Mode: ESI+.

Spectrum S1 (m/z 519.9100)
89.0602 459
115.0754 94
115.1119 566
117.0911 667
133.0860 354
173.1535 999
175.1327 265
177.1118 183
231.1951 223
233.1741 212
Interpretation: By mass alone: 117.0911 C6H13O2+, 115.1119 C7H15O+, 115.0754 C6H11O2+, 89.0602 C4H9O2+. Often a marker: 89.0602 (polyethylene glycol unit); isomers are possible. Formula: undetermined. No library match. Elutes at 8.9 min.

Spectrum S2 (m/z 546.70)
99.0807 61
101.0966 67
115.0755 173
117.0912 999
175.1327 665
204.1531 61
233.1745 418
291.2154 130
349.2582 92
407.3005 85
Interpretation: By mass alone: 117.0912 C6H13O2+, 115.0755 C6H11O2+, 101.0966 C6H13O+, 99.0807 C6H11O+. Formula: undetermined. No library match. Elutes at 9.6 min.

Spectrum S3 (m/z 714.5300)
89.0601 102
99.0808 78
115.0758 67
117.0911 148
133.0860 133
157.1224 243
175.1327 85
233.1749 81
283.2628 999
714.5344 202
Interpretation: By mass alone: 157.1224 C9H17O2+, 117.0911 C6H13O2+, 115.0758 C6H11O2+, 99.0808 C6H11O+, 89.0601 C4H9O2+. Formula: undetermined. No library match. Elutes at 9.5 min.

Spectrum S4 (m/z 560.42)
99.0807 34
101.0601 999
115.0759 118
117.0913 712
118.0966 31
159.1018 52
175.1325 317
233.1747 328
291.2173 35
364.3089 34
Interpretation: By mass alone: 159.1018 C8H15O3+, 117.0913 C6H13O2+, 115.0759 C6H11O2+, 101.0601 C5H9O2+. Formula: undetermined. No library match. Elutes at 9.9 min.

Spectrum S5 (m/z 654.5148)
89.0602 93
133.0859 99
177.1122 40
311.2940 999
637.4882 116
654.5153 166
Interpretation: By mass alone: 89.0602 C4H9O2+. Formula: undetermined. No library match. Elutes at 9.1 min.

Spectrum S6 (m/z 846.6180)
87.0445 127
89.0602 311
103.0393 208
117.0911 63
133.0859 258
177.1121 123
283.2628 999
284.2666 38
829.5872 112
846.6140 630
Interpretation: By mass alone: 117.0911 C6H13O2+, 103.0393 C4H7O3+, 89.0602 C4H9O2+, 87.0445 C4H7O2+. Often a marker: 89.0602 (polyethylene glycol unit); isomers are possible. Formula: undetermined. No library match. Elutes at 8.5 min.

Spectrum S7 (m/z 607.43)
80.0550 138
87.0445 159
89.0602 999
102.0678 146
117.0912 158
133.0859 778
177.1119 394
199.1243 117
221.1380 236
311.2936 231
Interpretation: By mass alone: 117.0912 C6H13O2+, 89.0602 C4H9O2+, 87.0445 C4H7O2+. Often a marker: 89.0602 (polyethylene glycol unit); isomers are possible. Formula: undetermined. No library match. Elutes at 8.8 min.

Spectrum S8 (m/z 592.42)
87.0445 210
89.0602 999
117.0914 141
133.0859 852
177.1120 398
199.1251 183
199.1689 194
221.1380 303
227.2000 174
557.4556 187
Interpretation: By mass alone: 117.0914 C6H13O2+, 89.0602 C4H9O2+, 87.0445 C4H7O2+. Often a marker: 89.0602 (polyethylene glycol unit); isomers are possible. Formula: undetermined. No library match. Elutes at 8.8 min.

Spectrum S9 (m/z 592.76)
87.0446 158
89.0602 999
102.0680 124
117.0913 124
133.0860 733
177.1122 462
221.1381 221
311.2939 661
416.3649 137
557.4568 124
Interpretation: By mass alone: 117.0913 C6H13O2+, 89.0602 C4H9O2+, 87.0446 C4H7O2+. Often a marker: 89.0602 (polyethylene glycol unit); isomers are possible. Formula: undetermined. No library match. Elutes at 8.8 min.

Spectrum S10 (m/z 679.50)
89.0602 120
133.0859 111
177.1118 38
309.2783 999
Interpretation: By mass alone: 89.0602 C4H9O2+. Formula: undetermined. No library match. Elutes at 8.3 min.

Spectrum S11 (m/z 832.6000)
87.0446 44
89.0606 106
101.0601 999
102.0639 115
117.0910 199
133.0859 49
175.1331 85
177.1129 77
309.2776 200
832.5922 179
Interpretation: By mass alone: 117.0910 C6H13O2+, 101.0601 C5H9O2+, 89.0606 C4H9O2+. Formula: undetermined. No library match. Elutes at 9.9 min.

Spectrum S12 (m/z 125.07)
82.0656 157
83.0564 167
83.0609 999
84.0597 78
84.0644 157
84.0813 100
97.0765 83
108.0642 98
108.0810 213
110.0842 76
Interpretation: By mass alone: 97.0765 C5H9N2+, 83.0609 C4H7N2+, 82.0656 C5H8N+. Formula: undetermined. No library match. Elutes at 9.6 min.

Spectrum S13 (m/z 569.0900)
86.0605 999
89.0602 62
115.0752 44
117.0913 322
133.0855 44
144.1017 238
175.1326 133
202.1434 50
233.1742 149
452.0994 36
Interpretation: By mass alone: 117.0913 C6H13O2+, 89.0602 C4H9O2+, 86.0605 C4H8NO+. Formula: undetermined. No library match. Elutes at 9.4 min.

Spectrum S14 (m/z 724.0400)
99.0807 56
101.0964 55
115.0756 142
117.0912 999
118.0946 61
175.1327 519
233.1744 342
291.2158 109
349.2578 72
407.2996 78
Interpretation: By mass alone: 117.0912 C6H13O2+, 115.0756 C6H11O2+, 101.0964 C6H13O+, 99.0807 C6H11O+. Formula: undetermined. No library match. Elutes at 8.9 min.

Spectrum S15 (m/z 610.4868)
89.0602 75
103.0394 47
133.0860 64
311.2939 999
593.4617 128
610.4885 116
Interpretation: By mass alone: 89.0602 C4H9O2+. Formula: undetermined. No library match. Elutes at 9.0 min.

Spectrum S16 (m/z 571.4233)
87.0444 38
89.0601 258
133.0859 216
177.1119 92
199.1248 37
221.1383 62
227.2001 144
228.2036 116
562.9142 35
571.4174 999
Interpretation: Tentatively CCCCCCCCCCCC(=O)OCCOCCOCCOCCOCCOCCOCCOCCO or a related isomer (C28H56O10, [M+NH4]+). The selected precursor is its M+1 isotope peak. (p = 0.60). Elutes at 8.9 min.

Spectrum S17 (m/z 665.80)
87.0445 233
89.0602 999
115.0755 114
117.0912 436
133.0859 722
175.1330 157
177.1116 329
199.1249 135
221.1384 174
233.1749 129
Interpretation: By mass alone: 117.0912 C6H13O2+, 115.0755 C6H11O2+, 89.0602 C4H9O2+, 87.0445 C4H7O2+. Often a marker: 89.0602 (polyethylene glycol unit); isomers are possible. Formula: undetermined. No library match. Elutes at 8.7 min.

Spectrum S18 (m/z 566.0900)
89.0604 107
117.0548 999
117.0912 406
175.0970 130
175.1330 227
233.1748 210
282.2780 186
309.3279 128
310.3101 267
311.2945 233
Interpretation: By mass alone: 117.0912 C6H13O2+, 117.0548 C5H9O3+, 89.0604 C4H9O2+. Formula: undetermined. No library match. Elutes at 9.3 min.

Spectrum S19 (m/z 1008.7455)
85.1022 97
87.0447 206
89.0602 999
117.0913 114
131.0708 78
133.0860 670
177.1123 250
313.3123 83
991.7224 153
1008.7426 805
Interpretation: By mass alone: 131.0708 C6H11O3+, 117.0913 C6H13O2+, 89.0602 C4H9O2+, 87.0447 C4H7O2+. Often a marker: 89.0602 (polyethylene glycol unit); isomers are possible. Formula: undetermined. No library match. Elutes at 8.5 min.

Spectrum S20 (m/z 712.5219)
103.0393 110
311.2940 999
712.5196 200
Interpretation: By mass alone: 103.0393 C4H7O3+. Formula: undetermined. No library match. Elutes at 8.6 min.

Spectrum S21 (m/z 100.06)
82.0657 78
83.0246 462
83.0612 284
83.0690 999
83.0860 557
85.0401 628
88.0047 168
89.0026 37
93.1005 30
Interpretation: Formula: undetermined. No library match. Elutes at 9.8 min.

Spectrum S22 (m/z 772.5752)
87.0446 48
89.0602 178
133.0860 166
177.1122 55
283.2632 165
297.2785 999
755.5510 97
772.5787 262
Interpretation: By mass alone: 89.0602 C4H9O2+. Often a marker: 89.0602 (polyethylene glycol unit); isomers are possible. Formula: undetermined. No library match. Elutes at 8.4 min.

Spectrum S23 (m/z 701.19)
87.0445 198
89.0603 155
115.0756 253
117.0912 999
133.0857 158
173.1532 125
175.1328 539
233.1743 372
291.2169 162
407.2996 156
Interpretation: By mass alone: 117.0912 C6H13O2+, 115.0756 C6H11O2+, 89.0603 C4H9O2+, 87.0445 C4H7O2+. Often a marker: 89.0603 (polyethylene glycol unit); isomers are possible. Formula: undetermined. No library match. Elutes at 9.2 min.

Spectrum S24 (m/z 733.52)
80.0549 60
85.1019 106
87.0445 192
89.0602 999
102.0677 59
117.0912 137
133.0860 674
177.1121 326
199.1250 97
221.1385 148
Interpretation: By mass alone: 117.0912 C6H13O2+, 89.0602 C4H9O2+, 87.0445 C4H7O2+, 85.1019 C6H13+. Often a marker: 89.0602 (polyethylene glycol unit); isomers are possible. Formula: undetermined. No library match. Elutes at 8.3 min.

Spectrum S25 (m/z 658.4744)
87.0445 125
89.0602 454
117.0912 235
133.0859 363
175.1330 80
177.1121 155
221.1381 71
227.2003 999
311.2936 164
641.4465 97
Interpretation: By mass alone: 117.0912 C6H13O2+, 89.0602 C4H9O2+, 87.0445 C4H7O2+. Often a marker: 89.0602 (polyethylene glycol unit); isomers are possible. Formula: undetermined. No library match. Elutes at 8.5 min.

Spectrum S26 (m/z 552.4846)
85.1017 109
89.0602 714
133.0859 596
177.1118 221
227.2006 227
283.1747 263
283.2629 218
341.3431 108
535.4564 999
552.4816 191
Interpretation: By mass alone: 89.0602 C4H9O2+, 85.1017 C6H13+. Often a marker: 89.0602 (polyethylene glycol unit); isomers are possible. Formula: undetermined. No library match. Elutes at 9.1 min.

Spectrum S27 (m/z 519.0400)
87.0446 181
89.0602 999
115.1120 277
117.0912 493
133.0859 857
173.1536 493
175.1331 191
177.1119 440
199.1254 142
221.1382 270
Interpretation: By mass alone: 117.0912 C6H13O2+, 115.1120 C7H15O+, 89.0602 C4H9O2+, 87.0446 C4H7O2+. Often a marker: 89.0602 (polyethylene glycol unit); isomers are possible. Formula: undetermined. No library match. Elutes at 8.8 min.

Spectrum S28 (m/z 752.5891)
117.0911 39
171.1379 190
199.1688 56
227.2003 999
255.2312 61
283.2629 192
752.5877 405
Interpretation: Formula: undetermined. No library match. Elutes at 9.4 min.

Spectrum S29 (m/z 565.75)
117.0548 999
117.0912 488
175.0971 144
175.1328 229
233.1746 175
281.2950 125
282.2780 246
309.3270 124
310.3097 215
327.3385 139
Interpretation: By mass alone: 117.0912 C6H13O2+, 117.0548 C5H9O3+. Formula: undetermined. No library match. Elutes at 9.3 min.

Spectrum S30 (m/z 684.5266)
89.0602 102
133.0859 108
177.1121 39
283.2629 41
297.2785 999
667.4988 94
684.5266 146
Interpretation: By mass alone: 89.0602 C4H9O2+. Formula: undetermined. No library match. Elutes at 8.5 min.

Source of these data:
Source: Homo sapiens
Acquired on: Q Exactive
This injection: material: feces; method: Q Exactive
Study: AMG SeedGrant
Keywords: fecal, American gut, uk gut
